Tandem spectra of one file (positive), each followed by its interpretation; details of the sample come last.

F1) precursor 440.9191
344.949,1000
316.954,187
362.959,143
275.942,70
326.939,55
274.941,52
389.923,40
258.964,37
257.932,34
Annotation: Reads as inorganic or metal-containing ion. tR 87 s.

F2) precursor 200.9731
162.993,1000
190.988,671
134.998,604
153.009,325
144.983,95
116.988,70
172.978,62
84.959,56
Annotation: Ion formula probably C11H2ClO2+. Much of the strong signal is not assigned to this ion. tR 88 s.

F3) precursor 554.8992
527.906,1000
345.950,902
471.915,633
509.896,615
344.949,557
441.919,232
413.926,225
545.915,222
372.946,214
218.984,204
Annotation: Reads as inorganic or metal-containing ion. tR 85 s.

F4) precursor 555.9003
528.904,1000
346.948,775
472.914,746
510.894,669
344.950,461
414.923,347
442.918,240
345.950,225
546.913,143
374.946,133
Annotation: Reads as inorganic or metal-containing ion. tR 84 s.

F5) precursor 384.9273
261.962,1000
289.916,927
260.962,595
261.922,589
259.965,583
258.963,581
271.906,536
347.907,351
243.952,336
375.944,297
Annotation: Reads as inorganic or metal-containing ion. tR 88 s.

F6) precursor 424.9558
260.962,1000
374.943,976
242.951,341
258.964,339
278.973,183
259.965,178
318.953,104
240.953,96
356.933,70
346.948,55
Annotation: Reads as inorganic or metal-containing ion. tR 82 s.

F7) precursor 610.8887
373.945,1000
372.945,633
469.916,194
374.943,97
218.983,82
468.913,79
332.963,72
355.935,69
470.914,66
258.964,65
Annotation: Reads as inorganic or metal-containing ion. tR 83 s.

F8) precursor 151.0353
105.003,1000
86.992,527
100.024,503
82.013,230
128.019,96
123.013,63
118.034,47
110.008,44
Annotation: Probably not a sample metabolite as such: magnesium adduct ion, MgC5H7N2O2+. tR 89 s.

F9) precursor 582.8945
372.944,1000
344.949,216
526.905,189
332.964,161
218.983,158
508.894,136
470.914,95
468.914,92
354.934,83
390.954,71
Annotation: Reads as inorganic or metal-containing ion. tR 86 s.

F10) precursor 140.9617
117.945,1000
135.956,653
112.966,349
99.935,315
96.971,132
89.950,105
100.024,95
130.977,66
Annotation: Reads as inorganic or metal-containing ion. tR 88 s.

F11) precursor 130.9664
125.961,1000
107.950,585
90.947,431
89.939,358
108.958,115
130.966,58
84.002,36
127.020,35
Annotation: Reads as inorganic or metal-containing ion. tR 73 s.

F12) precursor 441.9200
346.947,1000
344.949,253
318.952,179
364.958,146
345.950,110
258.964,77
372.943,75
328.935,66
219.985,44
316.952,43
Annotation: Reads as inorganic or metal-containing ion. tR 83 s.

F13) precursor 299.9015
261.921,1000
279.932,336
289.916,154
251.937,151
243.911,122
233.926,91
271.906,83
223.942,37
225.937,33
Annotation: Reads as inorganic or metal-containing ion. tR 87 s.

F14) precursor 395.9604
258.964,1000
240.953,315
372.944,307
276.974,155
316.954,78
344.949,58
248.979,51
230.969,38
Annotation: Reads as inorganic or metal-containing ion. tR 87 s.

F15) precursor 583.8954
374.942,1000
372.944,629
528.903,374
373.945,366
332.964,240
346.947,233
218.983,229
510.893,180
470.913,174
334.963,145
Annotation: Reads as inorganic or metal-containing ion. tR 87 s.

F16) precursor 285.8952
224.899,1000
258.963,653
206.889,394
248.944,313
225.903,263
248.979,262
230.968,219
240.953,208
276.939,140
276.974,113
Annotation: Reads as inorganic or metal-containing ion. tR 88 s.

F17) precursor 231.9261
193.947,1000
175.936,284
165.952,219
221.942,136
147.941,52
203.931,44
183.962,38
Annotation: Reads as inorganic or metal-containing ion. tR 88 s.

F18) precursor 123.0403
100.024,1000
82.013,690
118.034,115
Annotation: Probably not a sample metabolite as such: magnesium adduct ion, MgC4H7N2O+. tR 89 s.

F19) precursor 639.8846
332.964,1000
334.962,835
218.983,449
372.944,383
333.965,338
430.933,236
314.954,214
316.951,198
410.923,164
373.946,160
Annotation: Reads as inorganic or metal-containing ion. tR 86 s.

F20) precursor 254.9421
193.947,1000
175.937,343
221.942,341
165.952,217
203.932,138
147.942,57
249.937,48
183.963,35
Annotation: Reads as inorganic or metal-containing ion. tR 84 s.

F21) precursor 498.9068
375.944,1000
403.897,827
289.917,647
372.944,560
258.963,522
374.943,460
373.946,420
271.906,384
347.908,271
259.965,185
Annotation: Reads as inorganic or metal-containing ion. tR 83 s.

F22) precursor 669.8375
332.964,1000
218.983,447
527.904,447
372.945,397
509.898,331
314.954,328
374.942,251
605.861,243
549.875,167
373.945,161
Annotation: Reads as inorganic or metal-containing ion. tR 88 s.

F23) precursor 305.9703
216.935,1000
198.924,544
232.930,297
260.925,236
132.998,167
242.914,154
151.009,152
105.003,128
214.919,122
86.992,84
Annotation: Reads as inorganic or metal-containing ion. tR 88 s.

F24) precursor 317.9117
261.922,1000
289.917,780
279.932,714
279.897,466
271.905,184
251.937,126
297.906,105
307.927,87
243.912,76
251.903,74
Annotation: Reads as inorganic or metal-containing ion. tR 90 s.

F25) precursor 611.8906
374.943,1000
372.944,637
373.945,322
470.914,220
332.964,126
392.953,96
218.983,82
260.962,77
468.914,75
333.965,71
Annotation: Reads as inorganic or metal-containing ion. tR 84 s.

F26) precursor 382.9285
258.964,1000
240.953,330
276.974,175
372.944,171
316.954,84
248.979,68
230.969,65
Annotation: Reads as inorganic or metal-containing ion. tR 85 s.

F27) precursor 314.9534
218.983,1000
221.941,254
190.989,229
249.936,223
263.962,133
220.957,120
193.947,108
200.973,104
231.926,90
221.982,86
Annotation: Reads as inorganic or metal-containing ion. tR 85 s.

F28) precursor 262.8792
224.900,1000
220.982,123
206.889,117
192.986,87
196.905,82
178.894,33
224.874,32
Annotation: Reads as inorganic or metal-containing ion. tR 89 s.

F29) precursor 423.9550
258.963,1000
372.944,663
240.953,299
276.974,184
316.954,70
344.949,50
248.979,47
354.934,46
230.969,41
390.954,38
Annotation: Reads as inorganic or metal-containing ion. tR 87 s.

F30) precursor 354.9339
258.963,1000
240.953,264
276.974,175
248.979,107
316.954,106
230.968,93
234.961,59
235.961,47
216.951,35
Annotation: Reads as inorganic or metal-containing ion. tR 83 s.

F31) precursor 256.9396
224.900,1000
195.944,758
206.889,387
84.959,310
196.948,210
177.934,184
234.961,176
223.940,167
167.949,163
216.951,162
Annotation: Reads as inorganic or metal-containing ion. tR 89 s.

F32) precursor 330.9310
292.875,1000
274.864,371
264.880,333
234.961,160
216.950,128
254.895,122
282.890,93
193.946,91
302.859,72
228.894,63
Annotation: Reads as inorganic or metal-containing ion. tR 89 s.

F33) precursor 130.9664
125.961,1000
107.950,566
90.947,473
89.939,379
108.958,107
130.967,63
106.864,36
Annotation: Reads as inorganic or metal-containing ion. tR 0 s.

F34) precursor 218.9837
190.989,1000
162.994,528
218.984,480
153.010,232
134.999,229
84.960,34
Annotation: Probably not a sample metabolite as such: calcium adduct ion, CaC8H5NO4+. tR 87 s.

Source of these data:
Organism: Sorghum bicolor
Acquired on: Orbitrap Fusion
Strain: accession PI29
Material: root
Method: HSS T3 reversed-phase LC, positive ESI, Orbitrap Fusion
Dataset: Sorghum Root Metabolomics
Keywords: Sorghum, root, plant
Repository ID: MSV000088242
